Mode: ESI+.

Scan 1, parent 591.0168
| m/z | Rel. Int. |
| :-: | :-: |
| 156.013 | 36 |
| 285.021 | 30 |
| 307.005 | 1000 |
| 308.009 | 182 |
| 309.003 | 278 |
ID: The ion is C20H18Cl2N8NaO4S2+. tR 217 s.

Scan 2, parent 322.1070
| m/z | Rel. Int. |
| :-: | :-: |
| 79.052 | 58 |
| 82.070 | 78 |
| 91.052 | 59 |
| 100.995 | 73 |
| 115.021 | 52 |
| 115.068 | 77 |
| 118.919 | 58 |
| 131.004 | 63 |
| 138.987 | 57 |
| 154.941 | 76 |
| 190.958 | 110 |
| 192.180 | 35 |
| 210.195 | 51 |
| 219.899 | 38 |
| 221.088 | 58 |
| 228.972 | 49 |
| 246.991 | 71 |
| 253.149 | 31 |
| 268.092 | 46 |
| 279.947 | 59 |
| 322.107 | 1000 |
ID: The ion is C17H17NNaO4+. This ion alone may not settle the call. tR 330 s.

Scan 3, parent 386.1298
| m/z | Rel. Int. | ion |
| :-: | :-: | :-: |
| 80.050 | 68 | C5H6N+ |
| 88.121 | 59 |  |
| 91.060 | 64 |  |
| 106.065 | 69 | C7H8N+ |
| 108.047 | 75 | C3H10NOS+ |
| 110.063 | 69 |  |
| 112.992 | 60 |  |
| 120.961 | 59 |  |
| 125.068 | 64 |  |
| 128.962 | 60 |  |
| 133.078 | 99 |  |
| 142.079 | 61 |  |
| 153.087 | 60 |  |
| 156.010 | 68 |  |
| 157.074 | 62 |  |
| 174.039 | 62 |  |
| 184.993 | 68 |  |
| 201.108 | 68 |  |
| 213.090 | 68 | C14H13O2+ |
| 214.088 | 114 |  |
| 215.092 | 167 | C11H11N4O+ |
| 216.097 | 59 |  |
| 218.107 | 66 |  |
| 229.109 | 1000 | C12H13N4O+ |
| 230.118 | 205 | C14H16NO2+ |
| 231.126 | 307 |  |
| 320.150 | 73 | C18H18N5O+ loss of H2O2S |
| 386.128 | 136 | precursor |
ID: C18H20N5O3S+; most likely C18H19N5O3S as [M+H]+. No structure assigned. Confidence 0.87. tR 347 s.
Ranked candidates for C18H19N5O3S [M+H]+: COc1ccc(C)c(Nc2nccnc2NS(=O)(=O)c2cccc(N)c2)c1: 20%; something else: 80%

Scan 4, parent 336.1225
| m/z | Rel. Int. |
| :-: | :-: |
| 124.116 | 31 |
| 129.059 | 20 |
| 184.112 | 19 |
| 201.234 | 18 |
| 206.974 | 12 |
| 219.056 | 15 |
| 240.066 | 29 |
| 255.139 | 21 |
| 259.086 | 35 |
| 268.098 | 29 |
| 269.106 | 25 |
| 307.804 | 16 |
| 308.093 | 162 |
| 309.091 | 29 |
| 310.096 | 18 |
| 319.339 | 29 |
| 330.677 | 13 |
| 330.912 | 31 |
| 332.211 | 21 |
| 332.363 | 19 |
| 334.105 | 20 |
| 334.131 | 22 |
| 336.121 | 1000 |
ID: The ion is C18H19NNaO4+. This ion alone may not settle the call. tR 352 s.

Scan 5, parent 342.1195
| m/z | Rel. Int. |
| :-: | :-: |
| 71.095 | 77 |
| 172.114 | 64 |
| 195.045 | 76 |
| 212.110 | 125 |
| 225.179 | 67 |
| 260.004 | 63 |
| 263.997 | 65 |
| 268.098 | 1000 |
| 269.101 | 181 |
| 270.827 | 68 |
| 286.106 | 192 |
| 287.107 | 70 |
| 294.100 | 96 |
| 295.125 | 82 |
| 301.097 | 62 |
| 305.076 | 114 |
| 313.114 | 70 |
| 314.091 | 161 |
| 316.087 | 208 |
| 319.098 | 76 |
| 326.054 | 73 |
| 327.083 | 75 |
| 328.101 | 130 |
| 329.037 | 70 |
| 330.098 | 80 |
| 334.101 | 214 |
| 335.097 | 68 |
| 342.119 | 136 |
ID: Tentative formulas, best first: C16H24NO3S2+ 0.20. tR 355 s.

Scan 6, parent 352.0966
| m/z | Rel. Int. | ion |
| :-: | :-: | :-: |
| 184.114 | 96 |  |
| 212.108 | 185 | C14H14NO+ |
| 213.112 | 34 |  |
| 240.070 | 102 |  |
| 240.108 | 41 |  |
| 258.083 | 113 |  |
| 268.099 | 1000 | C16H14NO3+ loss of C2H5KO |
| 269.101 | 202 |  |
| 270.105 | 31 |  |
| 276.092 | 146 |  |
| 277.093 | 42 |  |
| 280.065 | 48 |  |
| 286.109 | 75 | C16H16NO4+ loss of C2H3K |
| 294.102 | 107 |  |
| 295.103 | 35 |  |
| 298.077 | 137 |  |
| 305.080 | 36 |  |
| 314.086 | 62 |  |
| 316.089 | 227 |  |
| 317.093 | 48 |  |
| 328.102 | 57 |  |
| 334.099 | 226 |  |
| 335.101 | 37 |  |
| 342.065 | 54 |  |
ID: Likely Coumarin 314, CCOC(=O)c1cc2cc3c4c(c2oc1=O)CCCN4CCC3 (C18H19NO4, [M+K]+). Class: Coumarins and derivatives. Confidence 0.84. tR 356 s.
Ranked candidates for C18H19NO4 [M+K]+: Coumarin 314, CCOC(=O)c1cc2cc3c4c(c2oc1=O)CCCN4CCC3: 84%; something else: 16%

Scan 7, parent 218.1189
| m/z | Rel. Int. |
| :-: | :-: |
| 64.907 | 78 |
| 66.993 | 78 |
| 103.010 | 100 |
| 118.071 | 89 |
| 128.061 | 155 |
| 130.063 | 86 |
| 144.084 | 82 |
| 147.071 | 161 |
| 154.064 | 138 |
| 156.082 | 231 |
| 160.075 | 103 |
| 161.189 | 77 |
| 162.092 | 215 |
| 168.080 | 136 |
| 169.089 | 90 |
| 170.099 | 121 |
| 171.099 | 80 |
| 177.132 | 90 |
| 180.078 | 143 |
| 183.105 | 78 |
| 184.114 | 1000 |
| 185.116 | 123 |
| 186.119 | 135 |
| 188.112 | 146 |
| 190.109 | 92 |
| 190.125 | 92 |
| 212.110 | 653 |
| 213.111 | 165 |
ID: Tentative composition C13H16NO2+. Some main peaks are unassigned, so the spectrum may be mixed. tR 361 s.

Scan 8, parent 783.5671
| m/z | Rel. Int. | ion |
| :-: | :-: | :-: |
| 98.983 | 120 | H4O4P+ |
| 109.090 | 136 |  |
| 115.038 | 82 | C5H7O3+ |
| 184.075 | 1000 |  |
| 185.078 | 198 |  |
| 239.240 | 87 |  |
| 264.275 | 134 |  |
| 269.210 | 116 | C16H29O3+ |
| 294.173 | 96 |  |
| 338.180 | 160 |  |
| 372.740 | 94 |  |
| 457.702 | 91 |  |
| 469.468 | 116 |  |
| 488.263 | 94 |  |
| 495.268 | 85 |  |
| 512.990 | 118 |  |
| 548.481 | 111 | C31H67NO4P+ |
| 549.491 | 87 |  |
| 550.485 | 131 | C34H64NO4+ |
| 598.511 | 105 |  |
| 601.237 | 102 |  |
| 613.524 | 140 |  |
| 645.597 | 100 | C41H77N2O3+ |
| 645.682 | 127 |  |
| 695.466 | 91 | C39H68O8P+ loss of C4H12N2 |
| 723.478 | 120 |  |
| 723.565 | 87 |  |
| 751.637 | 131 |  |
ID: Tentative composition C43H80N2O8P+. Confidence 0.57. tR 446 s.

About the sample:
MS platform: maXis
Preparation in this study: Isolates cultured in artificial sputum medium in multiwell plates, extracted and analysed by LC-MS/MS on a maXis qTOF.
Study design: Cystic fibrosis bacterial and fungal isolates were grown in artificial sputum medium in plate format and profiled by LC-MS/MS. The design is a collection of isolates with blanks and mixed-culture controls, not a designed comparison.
Run type: pooled QC
Data set: CF Strains ASM Media
